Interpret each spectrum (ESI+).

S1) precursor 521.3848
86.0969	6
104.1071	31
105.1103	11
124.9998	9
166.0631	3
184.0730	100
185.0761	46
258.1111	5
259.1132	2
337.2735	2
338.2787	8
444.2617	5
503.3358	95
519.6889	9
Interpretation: Low-mass fragments fit 104.1071 C5H14NO+, 86.0969 C5H12N+. It comes off at 1.4 min.

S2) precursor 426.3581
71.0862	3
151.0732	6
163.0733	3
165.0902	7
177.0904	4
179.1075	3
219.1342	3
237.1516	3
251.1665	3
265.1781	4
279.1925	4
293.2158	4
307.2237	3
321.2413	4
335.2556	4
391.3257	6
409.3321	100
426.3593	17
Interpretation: Formula candidates: C25H48NO4+ 0.72. Under C25H48NO4+: assigned ions: 409.3321 C25H45O4+, 177.0904 C11H13O2+, 165.0902 C10H13O2+. It comes off at 2.1 min.

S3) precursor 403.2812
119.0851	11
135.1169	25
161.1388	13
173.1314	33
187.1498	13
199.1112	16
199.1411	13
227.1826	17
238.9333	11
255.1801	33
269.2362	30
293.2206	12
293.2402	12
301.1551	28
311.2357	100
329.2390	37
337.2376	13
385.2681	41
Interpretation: Neutral losses: H2O to 385.2681. Low-mass fragments fit 161.1388 C6H17N4O+, 135.1169 C10H15+, 119.0851 C9H11+. It comes off at 2.1 min.

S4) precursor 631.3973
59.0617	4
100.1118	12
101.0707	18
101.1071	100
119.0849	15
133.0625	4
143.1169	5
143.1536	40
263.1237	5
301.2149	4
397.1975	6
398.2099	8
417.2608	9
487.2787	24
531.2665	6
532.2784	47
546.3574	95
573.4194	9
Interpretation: Low-mass fragments fit 143.1536 C8H19N2+, 101.1071 C5H13N2+, 101.0707 C4H9N2O+, 100.1118 C6H14N+. It comes off at 2.2 min.

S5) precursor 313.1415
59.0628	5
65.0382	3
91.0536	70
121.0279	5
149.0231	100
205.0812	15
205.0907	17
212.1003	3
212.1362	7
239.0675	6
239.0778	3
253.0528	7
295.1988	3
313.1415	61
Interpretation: Formula candidates: C14H21N2O6+ 0.33. It comes off at 5.1 min.

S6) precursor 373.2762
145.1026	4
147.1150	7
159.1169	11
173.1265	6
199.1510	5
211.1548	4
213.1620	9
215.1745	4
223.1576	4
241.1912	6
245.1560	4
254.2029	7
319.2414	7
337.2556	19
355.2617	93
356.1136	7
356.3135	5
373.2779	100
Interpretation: Neutral losses: H2O to 355.2617. Low-mass fragments fit 159.1169 C12H15+. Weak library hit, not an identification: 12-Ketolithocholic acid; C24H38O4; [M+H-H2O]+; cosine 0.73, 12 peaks. It comes off at 5.2 min.

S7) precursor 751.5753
184.0726	16
185.0766	2
572.5168	1
572.5429	1
595.4780	1
610.4893	1
666.4981	1
703.5799	7	C39H80N2O6P+ loss of C2HNa
704.5795	8
705.5842	4
725.5616	4
733.5756	1
734.5844	1
751.5660	100	C41H81N2NaO6P+ (precursor)
Interpretation: Best ion formula, uncertain: C41H81N2NaO6P+. This scan alone may not settle the call. It comes off at 5.9 min.

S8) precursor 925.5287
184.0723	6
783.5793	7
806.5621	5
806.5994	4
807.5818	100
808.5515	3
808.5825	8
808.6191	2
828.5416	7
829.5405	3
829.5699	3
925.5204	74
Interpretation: Composition C47H83KO13P+; not identified further. This ion alone may not settle the call. It comes off at 6.1 min.

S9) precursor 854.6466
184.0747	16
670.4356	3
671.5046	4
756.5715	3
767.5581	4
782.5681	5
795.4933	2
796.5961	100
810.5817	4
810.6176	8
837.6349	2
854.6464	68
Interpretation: Best ion formula, uncertain: C52H88NO8+. This ion alone may not settle the call. It comes off at 6.6 min.

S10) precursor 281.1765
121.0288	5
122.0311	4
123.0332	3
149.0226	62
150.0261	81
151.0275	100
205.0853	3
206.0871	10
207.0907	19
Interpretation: Best ion formula, uncertain: C16H25O4+. The call may need more than this one scan. Much of the strong signal is not assigned to this ion. It comes off at 7.6 min.

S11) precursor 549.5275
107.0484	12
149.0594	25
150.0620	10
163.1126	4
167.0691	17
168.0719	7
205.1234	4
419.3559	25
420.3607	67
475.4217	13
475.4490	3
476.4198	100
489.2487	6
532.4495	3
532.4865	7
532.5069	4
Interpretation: Formula candidates: C36H69O3+ 0.56. Under C36H69O3+: peaks explained: 163.1126 C11H15O+, 107.0484 C7H7O+. It comes off at 8.3 min.

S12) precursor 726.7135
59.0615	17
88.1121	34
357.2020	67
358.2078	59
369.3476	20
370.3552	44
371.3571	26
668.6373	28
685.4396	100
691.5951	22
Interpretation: Low-mass fragments fit 88.1121 C5H14N+, 59.0615 C2H7N2+. It comes off at 8.8 min.

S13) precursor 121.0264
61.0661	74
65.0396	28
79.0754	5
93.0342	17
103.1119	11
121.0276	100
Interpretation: Low-mass fragments fit 65.0396 C5H5+. It comes off at 9.6 min.

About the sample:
Source: Mus musculus
Material: plasma
Strain: C57BL/6
Treatment: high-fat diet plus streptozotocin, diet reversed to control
Time: 24 weeks of age
Title: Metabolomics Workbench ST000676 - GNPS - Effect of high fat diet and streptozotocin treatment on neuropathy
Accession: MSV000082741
